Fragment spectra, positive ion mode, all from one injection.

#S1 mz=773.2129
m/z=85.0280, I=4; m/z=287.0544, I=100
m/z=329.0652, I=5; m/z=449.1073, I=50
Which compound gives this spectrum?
Peaks explained: 449.1073 C21H21O11+, 287.0544 C15H11O6+. Likely Kaempferol 3-sophoroside-7-glucoside, O=c1c(OC2OC(CO)C(O)C(O)C2OC2OC(CO)C(O)C(O)C2O)c(-c2ccc(O)cc2)oc2cc(OC3OC(CO)C(O)C(O)C3O)cc(O)c12 or a close isomer (C33H40O21, [M+H]+). Elutes at 8.3 min.

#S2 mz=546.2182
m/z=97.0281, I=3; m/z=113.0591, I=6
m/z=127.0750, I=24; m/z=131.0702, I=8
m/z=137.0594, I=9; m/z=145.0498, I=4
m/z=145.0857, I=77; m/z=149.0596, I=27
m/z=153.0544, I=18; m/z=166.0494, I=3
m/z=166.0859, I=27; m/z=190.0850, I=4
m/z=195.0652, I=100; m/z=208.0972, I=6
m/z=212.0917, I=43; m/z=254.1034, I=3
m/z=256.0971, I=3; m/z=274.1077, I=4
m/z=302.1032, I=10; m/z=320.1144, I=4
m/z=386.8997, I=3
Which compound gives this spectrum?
Fragment formulas: 195.0652 C10H11O4+, 145.0857 C7H13O3+. Ion C24H36NO13+, likely [M+H]+ of C24H35NO13; structure open. Elutes at 8.2 min.

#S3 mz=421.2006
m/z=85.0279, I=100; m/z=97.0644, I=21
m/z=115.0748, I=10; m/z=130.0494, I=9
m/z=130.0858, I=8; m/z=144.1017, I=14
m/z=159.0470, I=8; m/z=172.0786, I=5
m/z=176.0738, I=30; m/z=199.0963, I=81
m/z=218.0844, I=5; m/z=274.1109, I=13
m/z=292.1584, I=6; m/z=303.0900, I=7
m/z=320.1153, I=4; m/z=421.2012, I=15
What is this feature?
Assigned ions: 199.0963 C10H15O4+, 176.0738 C7H14NO2S+, 144.1017 C7H14NO2+, 115.0748 C6H11O2+, 97.0644 C6H9O+, 85.0279 C4H5O2+. Ion C18H33N2O7S+, likely [M+H]+ of C18H32N2O7S; structure open. Likely class: Carboxylic acids and derivatives. Elutes at 8.3 min.
Ranked candidates for C18H32N2O7S [M+H]+: CCCC(CC(=O)OC(CC(=O)[O-])C[N+](C)(C)C)SCC(NC(C)=O)C(=O)O (in silico): 18% | other: 82%

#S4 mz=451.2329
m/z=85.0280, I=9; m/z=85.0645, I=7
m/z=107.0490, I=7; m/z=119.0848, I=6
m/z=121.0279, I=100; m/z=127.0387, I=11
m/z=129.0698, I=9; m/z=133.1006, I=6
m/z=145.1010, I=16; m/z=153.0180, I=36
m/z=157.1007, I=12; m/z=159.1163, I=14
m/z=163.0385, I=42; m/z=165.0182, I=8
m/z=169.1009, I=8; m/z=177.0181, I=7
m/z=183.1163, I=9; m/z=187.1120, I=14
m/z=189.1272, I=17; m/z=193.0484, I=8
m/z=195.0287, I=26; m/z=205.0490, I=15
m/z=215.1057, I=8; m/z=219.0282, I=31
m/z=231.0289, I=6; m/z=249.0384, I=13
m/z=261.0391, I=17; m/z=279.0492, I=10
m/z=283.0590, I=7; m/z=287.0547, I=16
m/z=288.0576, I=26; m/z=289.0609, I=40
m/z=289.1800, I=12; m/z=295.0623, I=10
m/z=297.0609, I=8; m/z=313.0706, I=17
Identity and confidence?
Losses from the precursor: C6H10O5 to 289.1800. Fragments with one fitting formula: 159.1163 C12H15+, 157.1007 C12H13+, 145.1010 C11H13+. Elutes at 8.4 min.

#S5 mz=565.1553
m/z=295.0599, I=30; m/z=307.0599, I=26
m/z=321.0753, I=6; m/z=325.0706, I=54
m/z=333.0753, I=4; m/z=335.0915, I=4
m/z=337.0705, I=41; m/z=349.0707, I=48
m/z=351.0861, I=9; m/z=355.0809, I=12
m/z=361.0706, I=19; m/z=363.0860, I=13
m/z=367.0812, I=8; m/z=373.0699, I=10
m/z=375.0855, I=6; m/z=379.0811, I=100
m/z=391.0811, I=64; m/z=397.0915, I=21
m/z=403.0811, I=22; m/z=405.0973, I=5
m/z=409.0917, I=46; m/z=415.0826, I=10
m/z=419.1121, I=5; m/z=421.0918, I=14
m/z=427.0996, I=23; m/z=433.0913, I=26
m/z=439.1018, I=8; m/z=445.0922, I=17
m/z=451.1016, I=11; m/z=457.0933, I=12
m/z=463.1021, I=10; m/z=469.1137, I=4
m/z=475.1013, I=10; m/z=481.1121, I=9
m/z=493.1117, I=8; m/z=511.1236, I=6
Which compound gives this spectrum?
Ion formula C26H29O14+; adduct and structure open. Elutes at 8.4 min.

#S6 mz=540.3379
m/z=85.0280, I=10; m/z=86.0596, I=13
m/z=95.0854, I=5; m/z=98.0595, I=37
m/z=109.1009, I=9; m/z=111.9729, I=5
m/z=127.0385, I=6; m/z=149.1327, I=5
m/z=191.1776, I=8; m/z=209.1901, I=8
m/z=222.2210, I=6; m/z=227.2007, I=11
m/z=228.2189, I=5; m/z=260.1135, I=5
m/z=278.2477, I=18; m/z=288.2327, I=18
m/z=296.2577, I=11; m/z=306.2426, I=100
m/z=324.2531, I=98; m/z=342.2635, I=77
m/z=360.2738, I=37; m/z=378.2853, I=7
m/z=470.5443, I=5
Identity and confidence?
Losses from the precursor: C6H12O6 to 360.2738. Main product ions: 360.2738 C19H38NO5+, 342.2635 C19H36NO4+, 98.0595 C5H8NO+. Best ion formula, uncertain: C25H50NO11+. Elutes at 8.4 min.

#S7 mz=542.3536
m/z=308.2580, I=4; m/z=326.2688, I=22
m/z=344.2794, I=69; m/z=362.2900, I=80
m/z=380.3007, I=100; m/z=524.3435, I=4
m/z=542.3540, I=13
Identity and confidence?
Ion formula C25H52NO11+; adduct and structure open. Elutes at 8.2 min.

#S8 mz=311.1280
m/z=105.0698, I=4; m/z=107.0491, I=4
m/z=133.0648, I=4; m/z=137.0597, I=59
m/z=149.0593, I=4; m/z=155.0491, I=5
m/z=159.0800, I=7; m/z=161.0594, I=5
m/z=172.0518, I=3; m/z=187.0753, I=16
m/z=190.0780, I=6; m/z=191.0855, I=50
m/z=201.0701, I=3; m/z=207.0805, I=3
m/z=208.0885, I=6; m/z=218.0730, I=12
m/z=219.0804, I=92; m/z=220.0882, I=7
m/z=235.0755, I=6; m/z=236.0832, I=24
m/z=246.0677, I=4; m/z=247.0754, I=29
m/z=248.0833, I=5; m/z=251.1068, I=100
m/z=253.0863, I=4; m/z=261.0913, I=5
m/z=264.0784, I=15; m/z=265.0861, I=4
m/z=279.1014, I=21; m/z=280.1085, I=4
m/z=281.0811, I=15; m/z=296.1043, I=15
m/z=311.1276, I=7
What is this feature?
Losses from the precursor: CH4O to 279.1014, C2H4O2 to 251.1068. Main product ions: 219.0804 C16H11O+, 137.0597 C8H9O2+. Ion formula C19H19O4+; adduct and structure open. Elutes at 8.2 min.

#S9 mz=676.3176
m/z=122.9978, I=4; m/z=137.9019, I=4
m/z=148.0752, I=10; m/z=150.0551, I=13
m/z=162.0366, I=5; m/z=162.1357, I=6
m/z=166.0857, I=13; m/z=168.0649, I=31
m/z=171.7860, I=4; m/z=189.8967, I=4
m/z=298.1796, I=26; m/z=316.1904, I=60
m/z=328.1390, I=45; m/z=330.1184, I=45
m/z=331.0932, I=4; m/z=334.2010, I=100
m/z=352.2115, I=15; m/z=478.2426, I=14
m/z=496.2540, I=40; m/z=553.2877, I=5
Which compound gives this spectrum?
Losses from the precursor: C12H20O10 to 352.2115. Fragments with one fitting formula: 168.0649 C8H10NO3+, 166.0857 C9H12NO2+. Elutes at 8.3 min.

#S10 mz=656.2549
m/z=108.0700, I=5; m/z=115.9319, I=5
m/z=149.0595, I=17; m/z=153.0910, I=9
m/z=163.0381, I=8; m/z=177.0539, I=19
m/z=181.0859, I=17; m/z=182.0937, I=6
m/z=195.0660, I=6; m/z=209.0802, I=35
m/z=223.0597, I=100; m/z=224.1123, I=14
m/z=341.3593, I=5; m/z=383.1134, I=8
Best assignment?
Fragments: 223.0597 C11H11O5+, 209.0802 C11H13O4+. Best ion formula, uncertain: C30H42NO15+. Elutes at 8.4 min.

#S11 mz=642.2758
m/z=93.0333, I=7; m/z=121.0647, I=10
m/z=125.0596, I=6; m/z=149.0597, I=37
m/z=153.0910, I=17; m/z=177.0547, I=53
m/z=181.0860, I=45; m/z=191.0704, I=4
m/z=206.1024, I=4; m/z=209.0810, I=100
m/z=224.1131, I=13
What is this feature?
Ion C30H44NO14+, likely [M+NH4]+ of C30H40O14; structure open. Elutes at 8.4 min.

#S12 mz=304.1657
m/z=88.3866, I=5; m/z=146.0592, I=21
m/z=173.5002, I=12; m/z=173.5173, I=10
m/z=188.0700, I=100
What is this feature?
Ion C16H22N3O3+, likely [M+H]+ of C16H21N3O3; structure open. This scan alone may not settle the call. Elutes at 8.3 min.
Ranked candidates for C16H21N3O3 [M+H]+: Val-trp, CC(C)C(N)C(=O)NC(Cc1c[nH]c2ccccc12)C(=O)O: 10% | other: 90%

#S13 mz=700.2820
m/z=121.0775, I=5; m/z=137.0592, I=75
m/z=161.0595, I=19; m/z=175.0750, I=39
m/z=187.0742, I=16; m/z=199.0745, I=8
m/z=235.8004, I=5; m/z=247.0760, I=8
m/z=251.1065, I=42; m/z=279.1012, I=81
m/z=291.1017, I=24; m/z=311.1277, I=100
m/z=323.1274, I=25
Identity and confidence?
Peaks explained: 279.1012 C18H15O3+, 251.1065 C17H15O2+, 137.0592 C8H9O2+. Ion formula C32H46NO16+; adduct and structure open. Likely class: 2-arylbenzofuran flavonoids. Elutes at 8.2 min.

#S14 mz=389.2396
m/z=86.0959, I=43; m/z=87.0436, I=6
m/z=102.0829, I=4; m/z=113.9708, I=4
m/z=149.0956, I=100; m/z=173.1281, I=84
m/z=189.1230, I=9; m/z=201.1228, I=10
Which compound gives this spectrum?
Main product ions: 173.1281 C8H17N2O2+, 149.0956 C10H13O+. Ion C17H33N4O6+, likely [M+H]+ of C17H32N4O6; structure open. Elutes at 8.4 min.

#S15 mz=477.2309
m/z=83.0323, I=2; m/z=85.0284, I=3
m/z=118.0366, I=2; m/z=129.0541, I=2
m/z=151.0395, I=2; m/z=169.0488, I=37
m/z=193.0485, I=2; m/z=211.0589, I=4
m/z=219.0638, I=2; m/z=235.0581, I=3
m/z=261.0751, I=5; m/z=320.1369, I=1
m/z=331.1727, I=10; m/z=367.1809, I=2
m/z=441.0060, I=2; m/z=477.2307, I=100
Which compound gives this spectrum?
Losses from the precursor: C6H10O4 to 331.1727. Ion C20H38NaO11+, likely [M+Na]+ of C20H38O11; structure open. Likely class: Fatty Acyls. This scan alone may not settle the call. Elutes at 8.2 min.
Ranked candidates for C20H38O11 [M+Na]+: CC(C)C(CCOC1OC(COC2OC(C)C(O)C(O)C2O)C(O)C(O)C1O)C(C)O: 8% | CCC(CCOC1OC(COC2OC(C)C(O)C(O)C2O)C(O)C(O)C1O)C(C)(C)O (in silico): 3% | other: 89%

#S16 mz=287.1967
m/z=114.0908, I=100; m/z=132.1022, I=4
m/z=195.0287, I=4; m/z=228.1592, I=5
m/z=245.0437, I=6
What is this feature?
[M+H]+ of C14H26N2O4; a weak lead is 6-(6-acetamidohexanoylamino)hexanoic acid, CC(=O)NCCCCCC(=O)NCCCCCC(=O)O or something close to it. Elutes at 8.2 min.
Ranked candidates for C14H26N2O4 [M+H]+: 6-(6-acetamidohexanoylamino)hexanoic acid, CC(=O)NCCCCCC(=O)NCCCCCC(=O)O: 41% | 2-(6-acetamidohexanoylamino)-4-methylpentanoic acid, CC(=O)NCCCCCC(=O)NC(CC(C)C)C(=O)O: 8% | CC(=O)NCCCCNC(=O)CCCCCCC(=O)O (in silico): 4% | other: 47%

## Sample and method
Species: Sorghum bicolor
MS platform: Orbitrap Fusion
Strain: accession PI56
Method: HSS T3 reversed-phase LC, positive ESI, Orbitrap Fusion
Material: root
Project: Sorghum Root Metabolomics
Tags: Sorghum, root, plant
